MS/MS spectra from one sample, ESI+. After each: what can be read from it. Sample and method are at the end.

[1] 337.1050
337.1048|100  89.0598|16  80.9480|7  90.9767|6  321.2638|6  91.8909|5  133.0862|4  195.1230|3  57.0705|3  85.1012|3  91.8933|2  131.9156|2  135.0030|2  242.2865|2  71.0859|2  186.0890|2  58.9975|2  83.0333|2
Best ion formula, uncertain: C18H18NaO5+. Another ion of the same compound would help confirm this. It comes off at 5.1 min.

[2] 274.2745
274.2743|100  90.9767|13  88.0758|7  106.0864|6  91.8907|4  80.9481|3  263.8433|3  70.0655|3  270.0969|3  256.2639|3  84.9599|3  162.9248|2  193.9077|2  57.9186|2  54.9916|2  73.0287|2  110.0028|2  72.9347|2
Composition C16H36NO2+; not identified further. A better scan would help confirm this. It comes off at 4.7 min.

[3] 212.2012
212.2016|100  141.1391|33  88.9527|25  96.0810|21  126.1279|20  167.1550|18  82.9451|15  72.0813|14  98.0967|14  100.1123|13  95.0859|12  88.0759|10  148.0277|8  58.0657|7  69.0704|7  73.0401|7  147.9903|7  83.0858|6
C13H26NO+; most likely C13H25NO as [M+H]+. No structure assigned. It comes off at 4.7 min.

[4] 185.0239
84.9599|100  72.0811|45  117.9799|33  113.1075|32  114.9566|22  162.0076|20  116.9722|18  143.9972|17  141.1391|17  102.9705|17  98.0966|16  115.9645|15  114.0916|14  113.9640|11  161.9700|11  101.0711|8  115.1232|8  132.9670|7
Formula: undetermined. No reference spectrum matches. It comes off at 4.6 min.

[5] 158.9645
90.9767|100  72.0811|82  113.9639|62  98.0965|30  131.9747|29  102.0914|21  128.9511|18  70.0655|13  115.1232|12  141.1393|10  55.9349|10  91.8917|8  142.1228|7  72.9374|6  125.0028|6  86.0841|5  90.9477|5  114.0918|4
Reads as inorganic or metal-containing ion. A better scan would help confirm this. Estimated probability 0.78. It comes off at 4.6 min.

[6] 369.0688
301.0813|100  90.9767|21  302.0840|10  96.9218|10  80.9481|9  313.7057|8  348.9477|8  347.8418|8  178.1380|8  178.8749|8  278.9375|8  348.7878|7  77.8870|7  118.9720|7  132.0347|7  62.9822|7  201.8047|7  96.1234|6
Reads as inorganic or metal-containing ion. Estimated probability 0.65. It comes off at 4.6 min.

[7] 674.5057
59.0496|100(C3H7O+)  89.0598|37(C4H9O2+)  103.0756|29(C5H11O2+)  57.0704|26(C4H9+)  159.1384|25(C9H19O2+)  145.1227|18(C8H17O2+)  101.0963|15(C6H13O+)  55.0548|13(C4H7+)  87.0805|13(C5H11O+)  115.1121|10(C7H15O+)  131.1069|9(C7H15O2+)  90.9769|7  147.1020|7(C7H15O3+)  410.0008|6  311.3436|5  372.1910|5  230.8405|5  133.9305|5
C33H72NO12+; most likely C33H68O12 as [M+NH4]+. No structure assigned. Likely class: Organooxygen compounds. Estimated probability 0.89. It comes off at 5.1 min.

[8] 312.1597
227.0705|100(C14H11O3+ from *C(=O)C=CC=CC=Cc1ccc2c(c1)OCO2)  112.0759|59(C6H10NO+ from *C(=O)N1CCCCC1)  169.0650|45(C12H9O+)  312.1598|24(C19H22NO3+ (precursor))  228.0737|17  197.0603|16(C13H9O2+)  199.0758|14(C13H11O2+ from *C=CC=CC=Cc1ccc2c(c1)OCO2)  141.0702|13(C11H9+)  69.0703|13(C5H9+)  90.9768|7  161.0599|7(C10H9O2+)  86.0967|7(C5H12N+ from *N1CCCCC1)  277.2166|6  131.0495|5(C9H7O+)  164.1074|5(C10H14NO+ from *C=CC=CC(=O)N1CCCCC1)  170.0684|5  107.9669|4  192.9113|4
[M+H]+ of C19H21NO3, probably Piperettine, O=C(C=CC=CC=Cc1ccc2c(c1)OCO2)N1CCCCC1. Likely class: Benzodioxoles. Estimated probability 0.71. It comes off at 5.0 min.
Chance of each structure for C19H21NO3 [M+H]+: Piperettine, O=C(C=CC=CC=Cc1ccc2c(c1)OCO2)N1CCCCC1 71%; not listed 29%

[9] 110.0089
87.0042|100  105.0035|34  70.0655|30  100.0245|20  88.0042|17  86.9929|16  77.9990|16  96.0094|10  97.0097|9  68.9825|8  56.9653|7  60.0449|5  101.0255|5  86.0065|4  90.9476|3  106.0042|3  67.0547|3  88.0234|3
Probably not a sample metabolite as such: magnesium adduct ion, MgC3H4NO2+. Estimated probability 0.94. It comes off at 4.7 min.

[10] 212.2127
212.2124|100(C12H26N3+ (precursor))  141.1389|82(C8H17N2+ loss of C4H9N)  167.1544|61(C10H19N2+ loss of C2H7N)  126.1280|53(C8H16N+ loss of C4H10N2)  82.9452|52  96.0809|52(C6H10N+)  88.9527|44  72.0811|40(C4H10N+)  100.1122|32(C6H14N+)  98.0965|31(C6H12N+)  70.0655|30(C4H8N+)  73.0401|26  147.9900|25  88.0758|25  170.1906|22(C11H24N+ loss of CH2N2)  97.1013|18(C7H13+)  55.0547|17(C4H7+)  69.0703|15(C5H9+)
C12H26N3+; most likely C12H25N3 as [M+H]+. No structure assigned. Estimated probability 0.83. It comes off at 4.9 min.

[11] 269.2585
269.2586|100(C16H33N2O+ (precursor))  73.0399|96(C2H5N2O+)  135.0033|24  69.0702|24(C5H9+)  83.0857|22(C6H11+)  80.9481|19  61.0401|17  55.0548|15(C4H7+)  97.1013|12(C7H13+)  111.1170|11(C8H15+)  226.2533|11(C15H32N+ loss of HNCO)  91.8903|11  193.9070|10  82.9451|9  91.8928|8  57.0704|7(C4H9+)  159.1170|7  95.9526|7
C16H33N2O+; most likely C16H32N2O as [M+H]+. No structure assigned. Estimated probability 0.78. It comes off at 5.1 min.

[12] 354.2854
103.0755|100(C5H11O2+)  90.9767|18  59.0497|17(C3H7O+)  82.9450|13  80.9481|10  87.0441|9(C4H7O2+)  104.0789|6  169.1449|3  175.1325|3  293.6888|3  186.9033|3  91.8908|3
C17H40NO6+; most likely C17H36O6 as [M+NH4]+. No structure assigned. Likely class: Organooxygen compounds. Estimated probability 0.84. It comes off at 5.0 min.
Chance of each structure for C17H36O6 [M+NH4]+: CCCCCCOCCOCCOCCOCCOCCOC 15%; not listed 85%

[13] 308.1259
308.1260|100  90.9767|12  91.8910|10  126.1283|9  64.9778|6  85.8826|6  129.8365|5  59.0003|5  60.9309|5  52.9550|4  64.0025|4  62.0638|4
Composition C17H19NNaO3+; not identified further. Another ion of the same compound would help confirm this. It comes off at 4.6 min.

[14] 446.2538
119.0858|100(C9H11+)  135.0807|27(C9H11O+)  120.0891|13  69.0339|5(C4H5O+)  128.9538|3  281.1384|3
C25H36NO6+; most likely C25H32O6 as [M+NH4]+. No structure assigned. Estimated probability 0.89. It comes off at 4.8 min.
Chance of each structure for C25H32O6 [M+NH4]+: Cc1ccc(C2OC(C(O)CO)C3OC(c4ccc(C)c(C)c4)OC(C)C3O2)cc1C 13%; Cc1ccc(C2OC3COC(c4ccc(C(C)C)cc4)OC3C(C(O)CO)O2)cc1C 9%; Cc1ccc(C2OCC3OC(c4ccc(C(C)C)cc4)OC(C(O)CO)C3O2)cc1C 5%; not listed 73%

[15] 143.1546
114.1154|100  100.1122|87(C6H14N+ loss of C2H5N)  84.9599|68  121.9664|52  72.0811|27(C4H10N+ loss of C4H9N)  143.1546|18(C8H19N2+ (precursor))  79.0181|14  103.9558|10  102.9705|9  85.0762|7(C4H9N2+ loss of C4H10)  115.1190|6  62.9295|5  101.1157|5  70.0129|4  116.9723|4  88.0234|4  113.1078|3  98.0968|3
C8H19N2+; most likely C8H18N2 as [M+H]+. No structure assigned. Estimated probability 0.74. It comes off at 4.6 min.

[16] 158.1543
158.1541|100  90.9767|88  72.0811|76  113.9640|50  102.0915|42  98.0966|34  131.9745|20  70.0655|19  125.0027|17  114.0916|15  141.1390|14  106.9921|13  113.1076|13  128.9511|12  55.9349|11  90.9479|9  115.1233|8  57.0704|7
C9H20NO+; most likely C9H19NO as [M+H]+. No structure assigned. It comes off at 4.6 min.

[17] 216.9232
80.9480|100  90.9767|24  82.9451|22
Probably not a sample metabolite as such: salt cluster ion, C2O2ClF3Na3+. Estimated probability 0.97. It comes off at 5.0 min.

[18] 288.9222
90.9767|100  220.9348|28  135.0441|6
Reads as inorganic or metal-containing ion. Estimated probability 0.80. It comes off at 4.6 min.

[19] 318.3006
318.3005|100(C18H40NO3+ (precursor))  270.2795|22(C17H36NO+ loss of CH4O2)  74.0604|8(C3H8NO+)  91.8917|7  90.9767|7  88.0758|6(C4H10NO+)  56.0500|6(C3H6N+)  271.2826|6  80.9480|5  122.0814|5(C4H12NO3+)  58.0656|5(C3H8N+)  57.0704|3(C4H9+)  118.0863|3(C5H12NO2+)  87.9164|2  246.0167|2  101.0755|2  153.8300|2  140.8282|2
Composition C18H40NO3+; not identified further. A better scan would help confirm this. Estimated probability 0.95. It comes off at 4.8 min.
Chance of each structure for C18H36O3 [M+NH4]+: 2-hydroxyoctadecanoate, CCCCCCCCCCCCCCCCC(O)C(=O)O 14%; 10(S)-Hydroxyoctadecanoic acid, CCCCCCCCC(O)CCCCCCCCC(=O)O 7%; 7-hydroxyoctadecanoic acid, CCCCCCCCCCCC(O)CCCCCC(=O)O 5%; not listed 74%

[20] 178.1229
178.1230|100(C11H16NO+ (precursor))  119.0494|42(C8H7O+ loss of C3H9N)  58.0657|20(C3H8N+)  88.0217|10  91.0542|9(C7H7+ loss of C4H9NO)  113.9639|8  64.9778|7  120.0526|7  158.0506|6  155.9751|5  168.7899|5  135.8775|5  171.8166|4  157.1263|4  74.0541|4  108.0962|4  63.0806|4  62.8876|4
Composition C11H16NO+; not identified further. A better scan would help confirm this. Estimated probability 0.98. It comes off at 4.8 min.
Chance of each structure for C11H16NO [M]+: trimethyl(phenacyl)azanium, C[N+](C)(C)CC(=O)c1ccccc1 35%; (2-formylphenyl)methyl-trimethylazanium, C[N+](C)(C)Cc1ccccc1C=O 21%; (3-formylphenyl)methyl-trimethylazanium, C[N+](C)(C)Cc1cccc(C=O)c1 6%; [(E)-2-(4-hydroxyphenyl)ethenyl]-trimethylazanium, C[N+](C)(C)C=Cc1ccc(O)cc1 5%; (4-formylphenyl)methyl-trimethylazanium, C[N+](C)(C)Cc1ccc(C=O)cc1 3%; not listed 30%

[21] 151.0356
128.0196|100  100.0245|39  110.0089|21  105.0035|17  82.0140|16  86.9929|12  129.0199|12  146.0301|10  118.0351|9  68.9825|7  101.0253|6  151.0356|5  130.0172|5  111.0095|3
Probably not a sample metabolite as such: magnesium adduct ion, MgC5H7N2O2+. Estimated probability 0.79. It comes off at 4.9 min.

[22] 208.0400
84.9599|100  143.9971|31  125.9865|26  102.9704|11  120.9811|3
Probably not a sample metabolite as such: calcium adduct ion, CaC7H10N3O2+. Estimated probability 0.80. It comes off at 4.9 min.

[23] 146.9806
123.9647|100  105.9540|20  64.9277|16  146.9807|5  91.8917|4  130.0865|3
Reads as inorganic or metal-containing ion. Estimated probability 0.80. It comes off at 4.9 min.

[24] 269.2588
269.2586|100(C16H33N2O+ (precursor))  73.0399|96(C2H5N2O+)  83.0858|21(C6H11+)  61.0401|20  69.0702|16(C5H9+)  97.1014|15(C7H13+)  226.2531|12(C15H32N+ loss of HNCO)  57.0703|8(C4H9+)  135.0030|7  111.1169|7(C8H15+)  55.0547|7(C4H7+)  91.8924|4  83.0880|4  95.0855|4
C16H33N2O+; most likely C16H32N2O as [M+H]+. No structure assigned. Estimated probability 0.79. It comes off at 4.7 min.

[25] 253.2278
253.2276|100(C15H29N2O+ (precursor))  73.0399|15(C2H5N2O+)  109.1013|10(C8H13+)  193.1954|7(C14H25+ loss of CH4N2O)  97.1012|7(C7H13+)  69.0702|6(C5H9+)  210.2219|5(C14H28N+ loss of HNCO)  183.1497|5(C10H19N2O+ loss of C5H10)  82.9452|5  83.0858|4(C6H11+)  123.0419|4  123.1170|4(C9H15+)  95.0855|4(C7H11+)  57.0703|3(C4H9+)  212.2378|3  193.1384|3  128.9539|3  184.1528|3
Best ion formula, uncertain: C15H29N2O+. Estimated probability 0.80. It comes off at 5.0 min.

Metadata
Organism or sample type: Homo sapiens
MS platform: Q Exactive
Material: serum
Project: U19 T1000 Serum Untargeted Metabolomics
